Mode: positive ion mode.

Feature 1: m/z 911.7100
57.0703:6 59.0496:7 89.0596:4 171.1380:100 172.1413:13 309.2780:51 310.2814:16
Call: Fragments with one fitting formula: 171.1380 C10H19O2+, 59.0496 C3H7O+, 57.0703 C4H9+. No confident formula. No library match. Retention 9.4 min.

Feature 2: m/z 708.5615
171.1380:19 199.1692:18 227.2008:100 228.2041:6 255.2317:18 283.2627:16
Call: [M+NH4]+ of C38H74O10; a weak lead is CCCCCCCCCCCC(=O)OCCOCCOCCOCCOCCOCCOCCOC(=O)CCCCCCCCCCC or something close to it. (p = 0.67). Retention 9.4 min.
Candidates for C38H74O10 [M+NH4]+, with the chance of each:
CCCCCCCCCCCC(=O)OCCOCCOCCOCCOCCOCCOCCOC(=O)CCCCCCCCCCC, p=67%
none of these, p=33%
Peak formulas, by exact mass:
171.1380 C10H19O2+
199.1692 C12H23O2+
227.2008 C14H27O2+
255.2317 C16H31O2+
283.2627 C18H35O2+

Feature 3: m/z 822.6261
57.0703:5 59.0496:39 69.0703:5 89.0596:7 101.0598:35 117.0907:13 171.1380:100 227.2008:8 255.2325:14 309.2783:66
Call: Ion formula probably C44H88NO12+. (p = 0.66). Retention 9.4 min.
Peak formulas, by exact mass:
57.0703 C4H9+
59.0496 C3H7O+
69.0703 C5H9+
101.0598 C5H9O2+
117.0907 C6H13O2+
171.1380 C10H19O2+
227.2008 C14H27O2+
255.2325 C16H31O2+
309.2783 C20H37O2+

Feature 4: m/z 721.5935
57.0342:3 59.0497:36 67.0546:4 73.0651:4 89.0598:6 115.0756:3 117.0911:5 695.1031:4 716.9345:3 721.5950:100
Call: [M+Na]+ of C42H82O7; a weak lead is CCCCCCCCCCCCCCCCCC(=O)OCCOCCOCCOCCOC(=O)CCCCCCCCCCCCCCC or something close to it. This ion alone may not settle the call. (p = 0.62). Retention 9.4 min.
Peak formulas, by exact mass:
57.0342 C3H5O+
59.0497 C3H7O+
67.0546 C5H7+
73.0651 C4H9O+
115.0756 C6H11O2+
117.0911 C6H13O2+
721.5950 C42H82NaO7+ precursor

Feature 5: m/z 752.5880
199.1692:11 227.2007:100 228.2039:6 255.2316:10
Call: [M+NH4]+ of C40H78O11; a weak lead is CCCCCCCCCCCC(=O)OCCOCCOCCOCCOCCOCCOCCOCCOC(=O)CCCCCCCCCCC or something close to it. Class: Glycerolipids. (p = 0.52). Retention 9.4 min.
Candidates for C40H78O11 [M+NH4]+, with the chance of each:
CCCCCCCCCCCC(=O)OCCOCCOCCOCCOCCOCCOCCOCCOC(=O)CCCCCCCCCCC, p=52%
CCCCCCCCCCCCCC(=O)OCCOCCOCCOCCOCCOCCOCCOCCOC(=O)CCCCCCCCC (in silico), p=6%
none of these, p=42%
Peak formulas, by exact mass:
199.1692 C12H23O2+
227.2007 C14H27O2+
255.2316 C16H31O2+

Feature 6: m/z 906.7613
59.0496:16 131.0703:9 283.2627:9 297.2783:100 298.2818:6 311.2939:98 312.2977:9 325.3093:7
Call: Fragments with one fitting formula: 131.0703 C6H11O3+, 59.0496 C3H7O+. No confident formula. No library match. Retention 9.4 min.

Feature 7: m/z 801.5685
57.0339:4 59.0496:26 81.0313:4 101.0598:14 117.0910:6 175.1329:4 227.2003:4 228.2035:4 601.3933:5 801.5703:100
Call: C42H82NaO12+; most likely C42H82O12 as [M+Na]+. No structure assigned. This ion alone may not settle the call. (p = 0.79). Retention 9.3 min.
Peak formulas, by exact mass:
57.0339 C3H5O+
59.0496 C3H7O+
81.0313 C3H6NaO+
101.0598 C5H9O2+
117.0910 C6H13O2+
175.1329 C9H19O3+
227.2003 C14H27O2+
601.3933 C30H58NaO10+
801.5703 C42H82NaO12+ precursor

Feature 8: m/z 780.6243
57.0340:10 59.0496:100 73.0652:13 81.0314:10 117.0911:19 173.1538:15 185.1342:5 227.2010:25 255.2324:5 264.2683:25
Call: Fragments with one fitting formula: 173.1538 C10H21O2+, 117.0911 C6H13O2+, 73.0652 C4H9O+, 59.0496 C3H7O+, 57.0340 C3H5O+. No confident formula. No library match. Retention 9.4 min.

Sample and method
Organism: Homo sapiens
Mass spectrometer: Q Exactive
Study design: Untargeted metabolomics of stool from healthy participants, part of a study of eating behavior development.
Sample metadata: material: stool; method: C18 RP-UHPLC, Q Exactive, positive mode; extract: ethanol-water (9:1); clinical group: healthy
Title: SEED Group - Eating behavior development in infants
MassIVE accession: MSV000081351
